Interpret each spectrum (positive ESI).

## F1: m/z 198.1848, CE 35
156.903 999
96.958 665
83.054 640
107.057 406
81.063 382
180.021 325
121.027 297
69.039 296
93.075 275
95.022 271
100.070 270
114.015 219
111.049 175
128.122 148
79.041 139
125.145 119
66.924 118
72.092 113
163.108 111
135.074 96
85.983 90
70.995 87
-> Best ion formula, uncertain: C12H24NO+. This scan alone may not settle the call. Some main peaks are unassigned, so the spectrum may be mixed. Observed at 7.4 min.

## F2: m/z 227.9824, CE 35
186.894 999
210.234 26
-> Likely inorganic or metal-containing ion. This scan alone may not settle the call. Confidence 0.78. Observed at 7.4 min.

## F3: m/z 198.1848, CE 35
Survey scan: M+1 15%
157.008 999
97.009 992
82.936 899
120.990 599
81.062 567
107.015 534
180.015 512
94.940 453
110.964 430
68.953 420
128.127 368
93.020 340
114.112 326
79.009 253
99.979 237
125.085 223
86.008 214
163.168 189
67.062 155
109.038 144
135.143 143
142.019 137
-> Best ion formula, uncertain: C12H24NO+. This scan alone may not settle the call. Some main peaks are unassigned, so the spectrum may be mixed. Observed at 7.4 min.

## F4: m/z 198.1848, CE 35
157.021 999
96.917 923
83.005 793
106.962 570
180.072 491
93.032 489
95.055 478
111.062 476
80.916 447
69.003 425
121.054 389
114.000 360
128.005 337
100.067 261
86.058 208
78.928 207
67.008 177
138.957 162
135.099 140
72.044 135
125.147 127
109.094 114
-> Best ion formula, uncertain: C12H24NO+. This scan alone may not settle the call. Some main peaks are unassigned, so the spectrum may be mixed. Observed at 7.5 min.

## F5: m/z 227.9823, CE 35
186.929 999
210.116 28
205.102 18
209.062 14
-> Likely inorganic or metal-containing ion. Confidence 0.65. Observed at 7.5 min.

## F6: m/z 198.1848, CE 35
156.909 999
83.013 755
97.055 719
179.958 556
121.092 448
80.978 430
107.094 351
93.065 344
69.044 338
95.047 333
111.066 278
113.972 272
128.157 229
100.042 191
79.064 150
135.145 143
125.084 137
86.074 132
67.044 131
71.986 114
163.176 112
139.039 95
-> Best ion formula, uncertain: C12H24NO+. Some main peaks are unassigned, so the spectrum may be mixed. The spectrum may be mixed. Observed at 7.5 min.

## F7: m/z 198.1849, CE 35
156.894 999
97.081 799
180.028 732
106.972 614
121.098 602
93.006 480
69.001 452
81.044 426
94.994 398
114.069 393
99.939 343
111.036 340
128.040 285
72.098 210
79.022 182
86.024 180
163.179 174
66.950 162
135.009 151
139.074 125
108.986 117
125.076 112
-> Best ion formula, uncertain: C12H24NO+. Some main peaks are unassigned, so the spectrum may be mixed. Observed at 7.5 min.

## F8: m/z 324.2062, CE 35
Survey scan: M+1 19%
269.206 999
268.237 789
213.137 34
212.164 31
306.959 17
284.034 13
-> Best ion formula, uncertain: C20H26N3O+. This scan alone may not settle the call. Some main peaks are unassigned, so the spectrum may be mixed. Observed at 7.6 min.

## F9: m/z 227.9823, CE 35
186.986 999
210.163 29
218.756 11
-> Likely inorganic or metal-containing ion. This scan alone may not settle the call. Confidence 0.78. Observed at 7.6 min.

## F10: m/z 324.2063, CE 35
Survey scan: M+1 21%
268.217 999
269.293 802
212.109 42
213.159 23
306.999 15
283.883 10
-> Best ion formula, uncertain: C20H26N3O+. This scan alone may not settle the call. Some main peaks are unassigned, so the spectrum may be mixed. Observed at 7.6 min.

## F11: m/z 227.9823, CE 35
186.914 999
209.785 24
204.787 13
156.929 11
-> Likely inorganic or metal-containing ion. Confidence 0.65. Observed at 7.6 min.

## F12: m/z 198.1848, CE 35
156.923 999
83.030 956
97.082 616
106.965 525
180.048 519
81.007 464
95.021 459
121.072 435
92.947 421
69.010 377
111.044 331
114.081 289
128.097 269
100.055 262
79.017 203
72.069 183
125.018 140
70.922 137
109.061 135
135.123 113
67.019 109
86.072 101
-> Best ion formula, uncertain: C12H24NO+. This scan alone may not settle the call. Some main peaks are unassigned, so the spectrum may be mixed. The spectrum may be mixed. Observed at 7.6 min.

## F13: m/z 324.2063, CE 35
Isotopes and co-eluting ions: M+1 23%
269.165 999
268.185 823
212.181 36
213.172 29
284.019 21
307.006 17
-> Best ion formula, uncertain: C20H26N3O+. This scan alone may not settle the call. Confidence 0.88. Observed at 7.6 min.
Peaks: 269.165 C17H21N2O+ (loss of C3H5N)

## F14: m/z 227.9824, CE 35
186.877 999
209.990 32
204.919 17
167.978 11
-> Likely inorganic or metal-containing ion. Confidence 0.65. Observed at 7.7 min.

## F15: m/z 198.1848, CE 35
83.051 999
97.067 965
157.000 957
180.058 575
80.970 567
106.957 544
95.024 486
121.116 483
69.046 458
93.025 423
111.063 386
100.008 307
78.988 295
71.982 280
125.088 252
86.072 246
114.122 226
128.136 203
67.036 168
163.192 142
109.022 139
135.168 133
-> Best ion formula, uncertain: C12H24NO+. Some main peaks are unassigned, so the spectrum may be mixed. Observed at 7.7 min.

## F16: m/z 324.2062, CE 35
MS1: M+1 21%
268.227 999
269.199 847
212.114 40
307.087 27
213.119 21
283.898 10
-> Best ion formula, uncertain: C20H26N3O+. This scan alone may not settle the call. Some main peaks are unassigned, so the spectrum may be mixed. Observed at 7.7 min.

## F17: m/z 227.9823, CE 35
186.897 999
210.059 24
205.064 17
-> Likely inorganic or metal-containing ion. This scan alone may not settle the call. Confidence 0.78. Observed at 7.7 min.

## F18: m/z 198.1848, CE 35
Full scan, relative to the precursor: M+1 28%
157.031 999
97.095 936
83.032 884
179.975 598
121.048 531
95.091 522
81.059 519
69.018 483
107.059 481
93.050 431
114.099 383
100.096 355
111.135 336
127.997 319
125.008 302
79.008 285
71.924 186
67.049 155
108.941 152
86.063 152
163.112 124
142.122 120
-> Best ion formula, uncertain: C12H24NO+. Some main peaks are unassigned, so the spectrum may be mixed. Observed at 7.7 min.

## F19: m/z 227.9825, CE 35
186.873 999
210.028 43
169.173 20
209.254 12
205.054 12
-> Likely inorganic or metal-containing ion. This scan alone may not settle the call. Confidence 0.78. Observed at 7.7 min.

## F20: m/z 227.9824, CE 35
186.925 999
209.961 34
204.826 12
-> Likely inorganic or metal-containing ion. This scan alone may not settle the call. Confidence 0.78. Observed at 7.8 min.

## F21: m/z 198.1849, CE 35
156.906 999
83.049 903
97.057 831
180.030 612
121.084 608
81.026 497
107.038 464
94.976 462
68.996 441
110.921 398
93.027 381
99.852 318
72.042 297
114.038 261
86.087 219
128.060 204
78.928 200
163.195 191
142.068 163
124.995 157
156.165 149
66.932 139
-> Best ion formula, uncertain: C12H24NO+. This scan alone may not settle the call. Some main peaks are unassigned, so the spectrum may be mixed. Observed at 7.8 min.

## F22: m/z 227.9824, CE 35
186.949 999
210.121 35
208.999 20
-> Likely inorganic or metal-containing ion. This scan alone may not settle the call. Confidence 0.78. Observed at 7.8 min.

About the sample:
Listed for the study as a whole: Petroselinum crispum, blank sample
Acquired on: LTQ-FT (Thermo Fisher Scientific)
This injection: organism: Petroselinum crispum; cultivar: Paramount; treatment: cultivation shelf grown; tissue: root
Title: LC-MS analysis of parsley
